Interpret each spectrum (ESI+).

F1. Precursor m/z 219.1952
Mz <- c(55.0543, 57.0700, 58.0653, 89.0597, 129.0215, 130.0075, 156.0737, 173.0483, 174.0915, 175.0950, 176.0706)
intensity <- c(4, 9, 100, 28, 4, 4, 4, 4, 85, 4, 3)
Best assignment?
Composition C12H27O3+; not identified further. A better scan would help confirm this. Some main peaks are unassigned, so the spectrum may be mixed. It comes off at 3.7 min.

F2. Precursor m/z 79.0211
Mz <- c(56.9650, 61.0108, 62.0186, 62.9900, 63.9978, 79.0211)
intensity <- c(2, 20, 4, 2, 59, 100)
assignment <- c(NA, "C2H5S+ loss of H2O", NA, NA, NA, "C2H7OS+ (precursor)")
Best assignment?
Best structure, with high confidence: Dimethyl sulfoxide, C[S+](C)[O-] (C2H6OS, [M+H]+). It comes off at 3.7 min.
Chance of each structure for C2H6OS [M+H]+: Dimethyl sulfoxide, C[S+](C)[O-] (0.90); none of these (0.10)

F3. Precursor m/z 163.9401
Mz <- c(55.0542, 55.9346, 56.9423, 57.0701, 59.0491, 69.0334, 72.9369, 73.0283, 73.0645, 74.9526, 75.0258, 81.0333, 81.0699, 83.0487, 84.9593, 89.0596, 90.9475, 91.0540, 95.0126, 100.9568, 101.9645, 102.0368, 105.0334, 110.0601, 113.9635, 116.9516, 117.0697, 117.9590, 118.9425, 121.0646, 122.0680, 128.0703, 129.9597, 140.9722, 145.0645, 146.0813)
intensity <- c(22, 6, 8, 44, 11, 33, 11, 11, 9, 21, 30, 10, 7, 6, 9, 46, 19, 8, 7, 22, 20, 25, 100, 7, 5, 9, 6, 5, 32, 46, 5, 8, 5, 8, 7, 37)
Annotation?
Reads as inorganic or metal-containing ion. A better scan would help confirm this. It comes off at 3.7 min.

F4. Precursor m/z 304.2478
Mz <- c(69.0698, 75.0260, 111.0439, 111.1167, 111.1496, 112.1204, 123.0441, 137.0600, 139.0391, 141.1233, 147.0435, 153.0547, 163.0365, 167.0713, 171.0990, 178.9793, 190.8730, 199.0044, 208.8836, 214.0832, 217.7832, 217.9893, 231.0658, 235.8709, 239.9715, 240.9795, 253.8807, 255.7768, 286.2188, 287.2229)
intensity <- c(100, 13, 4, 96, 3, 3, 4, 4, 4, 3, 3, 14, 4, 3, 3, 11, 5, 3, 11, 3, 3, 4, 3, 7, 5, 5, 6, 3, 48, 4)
assignment <- c("C5H9+", NA, NA, "C8H15+ loss of C8H19NO4", NA, NA, "C7H7O2+ loss of C9H27NO2", NA, NA, NA, NA, NA, NA, NA, NA, NA, NA, NA, NA, NA, NA, NA, NA, NA, NA, NA, NA, NA, NA, NA)
Which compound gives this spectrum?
Tentatively 2,2,4-Trimethyl-1,3-pentadienol diisobutyrate, CC(C)C(=O)OCC(C)(C)C(OC(=O)C(C)C)C(C)C (C16H30O4, [M+NH4]+). It comes off at 3.7 min.
Chance of each structure for C16H30O4 [M+NH4]+: 2,2,4-Trimethyl-1,3-pentadienol diisobutyrate, CC(C)C(=O)OCC(C)(C)C(OC(=O)C(C)C)C(C)C (0.64); none of these (0.36)

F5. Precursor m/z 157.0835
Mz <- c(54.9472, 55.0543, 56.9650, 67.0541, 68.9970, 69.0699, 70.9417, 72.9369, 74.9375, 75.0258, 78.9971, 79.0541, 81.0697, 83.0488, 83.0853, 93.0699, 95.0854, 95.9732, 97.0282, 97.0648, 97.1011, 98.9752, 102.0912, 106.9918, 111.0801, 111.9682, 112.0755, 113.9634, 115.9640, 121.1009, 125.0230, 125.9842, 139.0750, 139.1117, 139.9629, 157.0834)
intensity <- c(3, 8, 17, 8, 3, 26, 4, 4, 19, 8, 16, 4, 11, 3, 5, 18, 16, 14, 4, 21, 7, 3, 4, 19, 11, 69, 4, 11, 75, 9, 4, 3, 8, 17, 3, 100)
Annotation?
Best ion formula, uncertain: C6H14NaO3+. A better scan would help confirm this. Some main peaks are unassigned, so the spectrum may be mixed. It comes off at 3.5 min.

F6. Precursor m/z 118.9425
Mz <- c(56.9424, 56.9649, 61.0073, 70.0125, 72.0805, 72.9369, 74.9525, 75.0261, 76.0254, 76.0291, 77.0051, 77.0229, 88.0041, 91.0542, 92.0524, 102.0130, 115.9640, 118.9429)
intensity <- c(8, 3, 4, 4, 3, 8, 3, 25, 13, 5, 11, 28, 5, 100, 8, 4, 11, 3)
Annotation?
No confident formula. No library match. It comes off at 3.7 min.

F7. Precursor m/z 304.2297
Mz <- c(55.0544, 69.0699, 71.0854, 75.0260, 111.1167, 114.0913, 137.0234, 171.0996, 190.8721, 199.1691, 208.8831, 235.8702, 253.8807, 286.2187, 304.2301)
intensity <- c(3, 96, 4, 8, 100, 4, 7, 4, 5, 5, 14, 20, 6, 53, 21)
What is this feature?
Mass differences fit H2O to 286.2187. Small ions: 111.1167 C8H15+, 69.0699 C5H9+. Candidate ion formulas, none certain: C16H34NO2S+ 0.36. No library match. It comes off at 3.5 min.

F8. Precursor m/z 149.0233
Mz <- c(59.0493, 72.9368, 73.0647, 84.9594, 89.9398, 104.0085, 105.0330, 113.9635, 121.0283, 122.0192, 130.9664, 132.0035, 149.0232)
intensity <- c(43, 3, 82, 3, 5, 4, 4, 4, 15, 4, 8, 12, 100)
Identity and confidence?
Best ion formula, uncertain: C8H5O3+. Another ion of the same compound would help confirm this. Some main peaks are unassigned, so the spectrum may be mixed. It comes off at 3.6 min.

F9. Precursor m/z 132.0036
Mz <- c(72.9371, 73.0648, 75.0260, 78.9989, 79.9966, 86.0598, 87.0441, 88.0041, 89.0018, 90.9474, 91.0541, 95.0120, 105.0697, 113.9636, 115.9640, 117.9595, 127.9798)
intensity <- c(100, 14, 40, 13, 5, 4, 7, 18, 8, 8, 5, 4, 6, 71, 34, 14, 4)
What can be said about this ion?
No confident formula. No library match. It comes off at 3.7 min.

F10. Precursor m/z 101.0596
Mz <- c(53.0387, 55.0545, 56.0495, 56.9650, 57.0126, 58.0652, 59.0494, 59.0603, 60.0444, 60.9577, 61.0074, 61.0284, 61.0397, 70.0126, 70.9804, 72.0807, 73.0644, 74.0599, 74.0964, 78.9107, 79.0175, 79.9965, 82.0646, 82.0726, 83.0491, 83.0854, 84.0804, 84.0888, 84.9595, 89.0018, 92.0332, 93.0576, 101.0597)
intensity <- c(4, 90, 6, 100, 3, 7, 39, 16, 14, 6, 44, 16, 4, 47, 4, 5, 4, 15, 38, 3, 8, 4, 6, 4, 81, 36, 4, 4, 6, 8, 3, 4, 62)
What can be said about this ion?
Ion C5H9O2+, likely [M+H]+ of C5H8O2; structure open. It comes off at 3.7 min.

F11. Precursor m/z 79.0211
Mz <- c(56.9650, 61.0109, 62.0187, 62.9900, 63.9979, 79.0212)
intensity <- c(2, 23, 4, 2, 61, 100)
assignment <- c(NA, "C2H5S+ loss of H2O", NA, "CH3OS+ loss of CH4", NA, "C2H7OS+ (precursor)")
What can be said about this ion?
Best structure, with high confidence: Dimethyl sulfoxide, C[S+](C)[O-] (C2H6OS, [M+H]+). It comes off at 3.5 min.
Chance of each structure for C2H6OS [M+H]+: Dimethyl sulfoxide, C[S+](C)[O-] (0.90); none of these (0.10)

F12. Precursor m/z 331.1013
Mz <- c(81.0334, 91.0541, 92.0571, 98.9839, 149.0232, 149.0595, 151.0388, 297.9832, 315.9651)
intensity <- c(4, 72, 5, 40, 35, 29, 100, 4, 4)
assignment <- c("C5H5O+", "C7H7+", NA, NA, "C8H5O3+ loss of C6H14O6", "C9H9O2+ loss of C5H10O7", "C8H7O3+ loss of C6H12O6", NA, NA)
Best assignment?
Best ion formula, uncertain: C14H19O9+. It comes off at 3.7 min.

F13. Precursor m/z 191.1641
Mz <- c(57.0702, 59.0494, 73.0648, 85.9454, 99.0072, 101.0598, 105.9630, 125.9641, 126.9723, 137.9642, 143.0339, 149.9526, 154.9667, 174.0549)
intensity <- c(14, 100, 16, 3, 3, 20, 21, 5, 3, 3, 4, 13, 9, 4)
assignment <- c("C4H9+ loss of C6H14O3", "C3H7O+ loss of C7H16O2", "C4H9O+ loss of C6H14O2", NA, NA, "C5H9O2+ loss of C5H14O", NA, NA, NA, NA, NA, NA, NA, NA)
What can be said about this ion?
Ion C10H23O3+, likely [M+H]+ of C10H22O3; structure open. It comes off at 3.7 min.
Chance of each structure for C10H22O3 [M+H]+: 1-(1-butoxypropan-2-yloxy)propan-2-ol, CCCCOCC(C)OCC(C)O (0.18); 2-(2-butoxypropoxy)propan-1-ol, CCCCOC(C)COC(C)CO (0.05); none of these (0.77)

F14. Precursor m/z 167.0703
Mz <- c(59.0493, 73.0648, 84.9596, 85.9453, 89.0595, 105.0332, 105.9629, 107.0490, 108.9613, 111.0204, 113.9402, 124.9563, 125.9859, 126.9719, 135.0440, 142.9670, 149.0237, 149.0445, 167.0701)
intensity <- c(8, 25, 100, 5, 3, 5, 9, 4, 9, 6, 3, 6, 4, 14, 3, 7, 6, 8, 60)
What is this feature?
Ion C9H11O3+, likely [M+H]+ of C9H10O3; structure open. Some main peaks are unassigned, so the spectrum may be mixed. It comes off at 3.6 min.

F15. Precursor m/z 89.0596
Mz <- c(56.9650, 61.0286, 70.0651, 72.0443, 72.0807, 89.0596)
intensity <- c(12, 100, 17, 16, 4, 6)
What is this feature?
Mass differences fit C2H4 to 61.0286. Small ions: 61.0286 C2H5O2+. No confident formula. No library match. It comes off at 3.6 min.

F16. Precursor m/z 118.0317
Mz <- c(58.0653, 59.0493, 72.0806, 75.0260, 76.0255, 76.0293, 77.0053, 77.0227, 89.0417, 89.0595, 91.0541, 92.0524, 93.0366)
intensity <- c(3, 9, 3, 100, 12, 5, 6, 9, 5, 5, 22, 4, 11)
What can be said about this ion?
Probably not a sample metabolite as such: aluminium adduct ion, AlC2H7N2O2+. It comes off at 3.5 min.

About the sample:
The study covers: Aspergillaceae sp., Meruliaceae sp.
Instrument: Q Exactive Plus
Material: unwetted wood shavings
Extract: 50/50 methanol/water
Data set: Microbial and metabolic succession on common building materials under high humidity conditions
Tags: metabolomics, built environment, wood
Accession: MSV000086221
